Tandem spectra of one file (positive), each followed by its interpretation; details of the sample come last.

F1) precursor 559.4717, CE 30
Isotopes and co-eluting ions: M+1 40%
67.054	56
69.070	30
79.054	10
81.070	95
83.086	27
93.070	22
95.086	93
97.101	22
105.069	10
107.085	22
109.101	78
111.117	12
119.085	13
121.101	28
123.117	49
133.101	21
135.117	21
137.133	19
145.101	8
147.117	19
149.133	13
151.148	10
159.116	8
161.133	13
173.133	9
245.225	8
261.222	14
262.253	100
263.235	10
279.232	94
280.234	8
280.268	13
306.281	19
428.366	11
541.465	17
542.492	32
Tentative composition C36H63O4+. Elutes at 333 s.
Fragment ions: 428.366 = C29H48O2+• | 279.232 = C18H31O2+ | 173.133 = C13H17+ | 161.133 = C12H17+ | 159.116 = C12H15+ | 151.148 = C11H19+ | 149.133 = C11H17+ | 147.117 = C11H15+ | 145.101 = C11H13+ | 137.133 = C10H17+ | 135.117 = C10H15+ | 133.101 = C10H13+ | 123.117 = C9H15+ | 121.101 = C9H13+ | 119.085 = C9H11+ | 111.117 = C8H15+ | 109.101 = C8H13+ | 107.085 = C8H11+ | 105.069 = C8H9+ | 97.101 = C7H13+ | 95.086 = C7H11+ | 93.070 = C7H9+ | 83.086 = C6H11+ | 81.070 = C6H9+ | 79.054 = C6H7+ | 69.070 = C5H9+ | 67.054 = C5H7+

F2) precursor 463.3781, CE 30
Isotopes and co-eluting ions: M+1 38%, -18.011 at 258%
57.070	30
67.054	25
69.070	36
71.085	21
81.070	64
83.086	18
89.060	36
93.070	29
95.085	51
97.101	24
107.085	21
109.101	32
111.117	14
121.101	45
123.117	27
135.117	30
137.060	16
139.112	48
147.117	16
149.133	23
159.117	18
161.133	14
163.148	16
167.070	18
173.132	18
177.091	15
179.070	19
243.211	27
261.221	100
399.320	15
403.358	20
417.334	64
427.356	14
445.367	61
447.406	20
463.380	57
C29H51O4+; most likely C29H50O4 as [M+H]+. No structure assigned. Class: Fatty Acyls. Elutes at 337 s.
Fragment ions: 463.380 = C29H51O4+ (precursor) | 445.367 = C29H49O3+ (H2O lost) | 427.356 = C29H47O2+ (2 H2O lost) | 403.358 = C27H47O2+ (C2H4O2 lost) | 261.221 = C18H29O+ | 243.211 = C18H27+ | 179.070 = C10H11O3+ | 177.091 = C11H13O2+ | 173.132 = C13H17+ | 167.070 = C9H11O3+ | 163.148 = C12H19+ | 161.133 = C12H17+ | 159.117 = C12H15+ | 149.133 = C11H17+ | 147.117 = C11H15+ | 139.112 = C9H15O+ | 137.060 = C8H9O2+ | 135.117 = C10H15+ | 123.117 = C9H15+ | 121.101 = C9H13+ | 111.117 = C8H15+ | 109.101 = C8H13+ | 107.085 = C8H11+ | 97.101 = C7H13+ | 95.085 = C7H11+ | 93.070 = C7H9+ | 83.086 = C6H11+ | 81.070 = C6H9+ | 71.085 = C5H11+ | 69.070 = C5H9+ | 67.054 = C5H7+ | 57.070 = C4H9+

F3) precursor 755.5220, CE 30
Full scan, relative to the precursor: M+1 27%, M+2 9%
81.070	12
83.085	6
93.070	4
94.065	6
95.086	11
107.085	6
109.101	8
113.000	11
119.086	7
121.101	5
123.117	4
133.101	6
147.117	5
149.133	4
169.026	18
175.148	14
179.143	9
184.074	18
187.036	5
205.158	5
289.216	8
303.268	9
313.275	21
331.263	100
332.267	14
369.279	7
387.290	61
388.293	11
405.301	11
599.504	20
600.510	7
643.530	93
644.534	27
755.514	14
Fragments with one fitting formula: 133.101 C10H13+, 121.101 C9H13+, 119.086 C9H11+, 109.101 C8H13+, 107.085 C8H11+, 95.086 C7H11+, 94.065 C6H8N+, 83.085 C6H11+, 81.070 C6H9+. Elutes at 334 s.

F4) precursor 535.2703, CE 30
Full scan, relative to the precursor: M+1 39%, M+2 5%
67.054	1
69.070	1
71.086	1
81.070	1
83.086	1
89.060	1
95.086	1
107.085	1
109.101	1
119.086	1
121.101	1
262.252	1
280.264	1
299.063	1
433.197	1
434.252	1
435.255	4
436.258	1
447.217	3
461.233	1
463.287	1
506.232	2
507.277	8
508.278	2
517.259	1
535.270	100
Neutral losses: CO to 507.277. Fragments with one fitting formula: 121.101 C9H13+, 109.101 C8H13+, 107.085 C8H11+, 95.086 C7H11+, 89.060 C4H9O2+, 83.086 C6H11+, 81.070 C6H9+, 71.086 C5H11+, 69.070 C5H9+, 67.054 C5H7+. Elutes at 336 s.

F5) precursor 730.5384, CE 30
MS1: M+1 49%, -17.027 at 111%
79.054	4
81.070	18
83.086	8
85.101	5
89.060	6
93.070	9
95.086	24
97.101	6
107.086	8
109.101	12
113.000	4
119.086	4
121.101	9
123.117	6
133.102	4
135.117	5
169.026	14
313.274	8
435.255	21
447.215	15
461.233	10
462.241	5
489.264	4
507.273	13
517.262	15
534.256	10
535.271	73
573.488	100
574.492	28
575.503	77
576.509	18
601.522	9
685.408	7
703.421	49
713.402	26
Tentative composition C40H77NO8P+. Class: Glycerophospholipids. Elutes at 329 s.
Fragment ions: 575.503 = C37H67O4+ | 573.488 = C37H65O4+ | 447.215 = C21H36O8P+ | 313.274 = C19H37O3+ | 169.026 = C4H10O5P+ | 135.117 = C10H15+ | 133.102 = C10H13+ | 123.117 = C9H15+ | 121.101 = C9H13+ | 119.086 = C9H11+ | 113.000 = CH6O4P+ | 109.101 = C8H13+ | 107.086 = C8H11+ | 97.101 = C7H13+ | 95.086 = C7H11+ | 93.070 = C7H9+ | 85.101 = C6H13+ | 83.086 = C6H11+ | 81.070 = C6H9+ | 79.054 = C6H7+

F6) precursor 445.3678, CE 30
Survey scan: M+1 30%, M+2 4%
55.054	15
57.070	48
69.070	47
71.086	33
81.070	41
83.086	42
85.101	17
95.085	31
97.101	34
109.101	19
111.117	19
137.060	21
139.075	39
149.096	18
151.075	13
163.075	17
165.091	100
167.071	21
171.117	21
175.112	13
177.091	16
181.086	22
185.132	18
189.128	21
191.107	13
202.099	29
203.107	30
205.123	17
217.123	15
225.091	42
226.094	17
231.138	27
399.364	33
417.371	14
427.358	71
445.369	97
The ion is C29H49O3+. A better scan would help confirm this. Elutes at 334 s.
Fragment ions: 445.369 = C29H49O3+ (precursor) | 427.358 = C29H47O2+ (H2O lost) | 417.371 = C28H49O2+ (CO lost) | 399.364 = C28H47O+ (CH2O2 lost) | 231.138 = C15H19O2+ | 217.123 = C14H17O2+ | 205.123 = C13H17O2+ | 203.107 = C13H15O2+ | 202.099 = C13H14O2+• | 191.107 = C12H15O2+ | 189.128 = C13H17O+ | 185.132 = C14H17+ | 181.086 = C10H13O3+ | 177.091 = C11H13O2+ | 175.112 = C12H15O+ | 171.117 = C13H15+ | 167.071 = C9H11O3+ | 165.091 = C10H13O2+ | 163.075 = C10H11O2+ | 151.075 = C9H11O2+ | 149.096 = C10H13O+ | 139.075 = C8H11O2+ | 137.060 = C8H9O2+ | 111.117 = C8H15+ | 109.101 = C8H13+ | 97.101 = C7H13+ | 95.085 = C7H11+ | 85.101 = C6H13+ | 83.086 = C6H11+ | 81.070 = C6H9+ | 71.086 = C5H11+ | 69.070 = C5H9+ | 57.070 = C4H9+ | 55.054 = C4H7+

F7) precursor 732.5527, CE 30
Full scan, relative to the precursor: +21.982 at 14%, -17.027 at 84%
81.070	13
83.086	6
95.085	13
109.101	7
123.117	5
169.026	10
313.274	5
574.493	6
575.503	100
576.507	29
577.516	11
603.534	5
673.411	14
Tentative composition C40H79NO8P+. Elutes at 327 s.
Fragment ions: 603.534 = C39H71O4+ | 575.503 = C37H67O4+ | 313.274 = C19H37O3+ | 169.026 = C4H10O5P+ | 123.117 = C9H15+ | 109.101 = C8H13+ | 95.085 = C7H11+ | 83.086 = C6H11+ | 81.070 = C6H9+

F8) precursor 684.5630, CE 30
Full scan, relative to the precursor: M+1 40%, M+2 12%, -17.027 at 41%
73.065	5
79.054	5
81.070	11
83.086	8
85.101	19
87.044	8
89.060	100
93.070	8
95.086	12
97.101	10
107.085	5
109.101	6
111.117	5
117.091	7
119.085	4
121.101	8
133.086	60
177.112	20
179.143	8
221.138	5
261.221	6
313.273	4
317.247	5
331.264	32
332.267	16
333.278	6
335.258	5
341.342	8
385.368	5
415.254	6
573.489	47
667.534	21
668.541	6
Tentatively CCCCCCCCCCCCCCCCCCOCCOCCOCCOCCOCCOCCOCCOCCOCCO or a related isomer (C36H74O10, [M+NH4]+). Elutes at 328 s.
Fragment ions: 667.534 = C36H75O10+ (NH3 lost) | 415.254 = C18H39O10+ | 341.342 = C22H45O2+ | 335.258 = C21H35O3+ | 333.278 = C22H37O2+ | 331.264 = C22H35O2+ | 317.247 = C21H33O2+ | 313.273 = C19H37O3+ | 261.221 = C18H29O+ | 179.143 = C12H19O+ | 121.101 = C9H13+ | 119.085 = C9H11+ | 117.091 = C6H13O2+ | 111.117 = C8H15+ | 109.101 = C8H13+ | 107.085 = C8H11+ | 97.101 = C7H13+ | 95.086 = C7H11+ | 93.070 = C7H9+ | 87.044 = C4H7O2+ | 85.101 = C6H13+ | 83.086 = C6H11+ | 81.070 = C6H9+ | 79.054 = C6H7+ | 73.065 = C4H9O+
Structure candidates for C36H74O10 [M+NH4]+, most likely first: 0.37 CCCCCCCCCCCCCCCCCCOCCOCCOCCOCCOCCOCCOCCOCCOCCO | 0.63 something else

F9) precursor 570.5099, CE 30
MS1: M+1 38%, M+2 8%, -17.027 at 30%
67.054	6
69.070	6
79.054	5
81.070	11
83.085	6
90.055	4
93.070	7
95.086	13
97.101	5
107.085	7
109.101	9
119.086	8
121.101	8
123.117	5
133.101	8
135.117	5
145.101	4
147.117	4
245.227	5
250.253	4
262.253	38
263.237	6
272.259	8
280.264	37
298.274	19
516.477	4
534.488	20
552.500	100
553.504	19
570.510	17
C34H68NO5+; most likely C34H67NO5 as [M+H]+. No structure assigned. Elutes at 333 s.
Fragment ions: 570.510 = C34H68NO5+ (precursor) | 552.500 = C34H66NO4+ (H2O lost) | 534.488 = C34H64NO3+ (2 H2O lost) | 516.477 = C34H62NO2+ (3 H2O lost) | 298.274 = C18H36NO2+ | 280.264 = C18H34NO+ | 272.259 = C16H34NO2+ | 263.237 = C18H31O+ | 262.253 = C18H32N+ | 250.253 = C17H32N+ | 245.227 = C18H29+ | 147.117 = C11H15+ | 145.101 = C11H13+ | 135.117 = C10H15+ | 133.101 = C10H13+ | 123.117 = C9H15+ | 121.101 = C9H13+ | 119.086 = C9H11+ | 109.101 = C8H13+ | 107.085 = C8H11+ | 97.101 = C7H13+ | 95.086 = C7H11+ | 93.070 = C7H9+ | 90.055 = C3H8NO2+ | 83.085 = C6H11+ | 81.070 = C6H9+ | 79.054 = C6H7+ | 69.070 = C5H9+ | 67.054 = C5H7+

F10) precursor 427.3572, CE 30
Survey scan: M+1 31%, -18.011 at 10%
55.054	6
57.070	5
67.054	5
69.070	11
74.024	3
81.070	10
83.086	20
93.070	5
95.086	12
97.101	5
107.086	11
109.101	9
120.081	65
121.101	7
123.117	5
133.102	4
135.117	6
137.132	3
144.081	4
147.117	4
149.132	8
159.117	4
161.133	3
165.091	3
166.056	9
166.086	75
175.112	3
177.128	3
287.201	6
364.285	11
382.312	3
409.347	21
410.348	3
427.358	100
Neutral losses: H2O to 409.347. Fragments with one fitting formula: 149.132 C11H17+, 147.117 C11H15+, 144.081 C10H10N+, 135.117 C10H15+, 133.102 C10H13+, 123.117 C9H15+, 121.101 C9H13+, 120.081 C8H10N+, 109.101 C8H13+, 107.086 C8H11+, 97.101 C7H13+, 95.086 C7H11+, 93.070 C7H9+, 83.086 C6H11+, 81.070 C6H9+, 69.070 C5H9+, 67.054 C5H7+, 57.070 C4H9+, 55.054 C4H7+. Elutes at 328 s.

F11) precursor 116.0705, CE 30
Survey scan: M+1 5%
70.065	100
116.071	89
C5H10NO2+; most likely C5H9NO2 as [M+H]+. No structure assigned. Class: Carboxylic acids and derivatives. Elutes at 331 s.
Fragment ions: 116.071 = C5H10NO2+ (precursor) | 70.065 = C4H8N+ (CH2O2 lost)
Structure candidates for C5H9NO2 [M+H]+, most likely first: 0.34 Proline, O=C(O)C1CCCN1 | 0.03 2-amino-3-methylbut-3-enoic acid, C=C(C)C(N)C(=O)O | 0.63 something else

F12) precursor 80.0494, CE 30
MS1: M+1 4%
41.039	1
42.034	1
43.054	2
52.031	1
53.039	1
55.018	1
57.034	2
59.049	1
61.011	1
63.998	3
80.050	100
Tentative composition C5H6N+. Elutes at 333 s.

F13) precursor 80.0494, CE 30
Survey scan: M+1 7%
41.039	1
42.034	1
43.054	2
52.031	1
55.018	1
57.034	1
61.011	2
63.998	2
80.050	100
Tentative composition C5H6N+. Elutes at 327 s.

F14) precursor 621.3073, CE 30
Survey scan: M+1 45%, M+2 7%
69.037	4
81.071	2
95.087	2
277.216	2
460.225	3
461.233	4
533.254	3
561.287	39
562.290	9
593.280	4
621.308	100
C37H41N4O5+; most likely C37H40N4O5 as [M+H]+. No structure assigned. Class: Tetrapyrroles and derivatives. Elutes at 327 s.
Fragment ions: 621.308 = C37H41N4O5+ (precursor) | 561.287 = C35H37N4O3+ (C2H4O2 lost) | 533.254 = C33H33N4O3+ (C4H8O2 lost) | 277.216 = C18H29O2+
Structure candidates for C37H40N4O5 [M+H]+, most likely first: 0.07 C=Cc1c(C)c2cc3nc(c4c5[nH]c(cc6nc(cc1[nH]2)C(C)=C6CC)c(C)c5C(=C)C4(O)C(=O)OC)C(CCC(=O)OCC)C3 | 0.06 CCC1=C(C)C2=NC1=CC1=C(C)C3=C(O)CC(=C4NC(=CC5=NC(=C2)C(C=CCOC(C)=O)=C5C)C(C)C4CCC(=O)OC)C3=N1 | 0.87 something else

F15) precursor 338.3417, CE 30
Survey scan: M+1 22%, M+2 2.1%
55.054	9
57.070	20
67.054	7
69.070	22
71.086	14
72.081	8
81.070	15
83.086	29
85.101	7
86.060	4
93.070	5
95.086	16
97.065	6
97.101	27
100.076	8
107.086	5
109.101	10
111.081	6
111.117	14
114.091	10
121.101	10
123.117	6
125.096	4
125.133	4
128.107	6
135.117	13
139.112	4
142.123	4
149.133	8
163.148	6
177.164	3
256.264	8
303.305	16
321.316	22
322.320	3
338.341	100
C22H44NO+; most likely C22H43NO as [M+H]+. No structure assigned. Class: Fatty Acyls. Elutes at 330 s.
Fragment ions: 338.341 = C22H44NO+ (precursor) | 321.316 = C22H41O+ (NH3 lost) | 303.305 = C22H39+ (H2O + NH3 lost) | 256.264 = C16H34NO+ (C6H10 lost) | 177.164 = C13H21+ | 163.148 = C12H19+ | 149.133 = C11H17+ | 142.123 = C8H16NO+ | 139.112 = C9H15O+ | 135.117 = C10H15+ | 128.107 = C7H14NO+ | 125.133 = C9H17+ | 125.096 = C8H13O+ | 123.117 = C9H15+ | 121.101 = C9H13+ | 114.091 = C6H12NO+ | 111.117 = C8H15+ | 111.081 = C7H11O+ | 109.101 = C8H13+ | 107.086 = C8H11+ | 100.076 = C5H10NO+ | 97.101 = C7H13+ | 97.065 = C6H9O+ | 95.086 = C7H11+ | 93.070 = C7H9+ | 86.060 = C4H8NO+ | 85.101 = C6H13+ | 83.086 = C6H11+ | 81.070 = C6H9+ | 72.081 = C4H10N+ | 71.086 = C5H11+ | 69.070 = C5H9+ | 67.054 = C5H7+ | 57.070 = C4H9+ | 55.054 = C4H7+

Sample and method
Organism or sample type: Medicago sativa (alfalfa silage)
Mass spectrometer: Thermo Orbitrap Exploris 120
Study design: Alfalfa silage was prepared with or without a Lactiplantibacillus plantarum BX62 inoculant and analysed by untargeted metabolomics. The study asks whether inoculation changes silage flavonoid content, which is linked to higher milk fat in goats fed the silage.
This injection: method: positive mode; treatment: Lactiplantibacillus plantarum BX62 inoculation; material: alfalfa silage; chromatography: Reversed phase; Phenomenex Kinetex HILIC (50 x 2.1 mm, 2.6 μm); factor: BX62 inoculation
Project: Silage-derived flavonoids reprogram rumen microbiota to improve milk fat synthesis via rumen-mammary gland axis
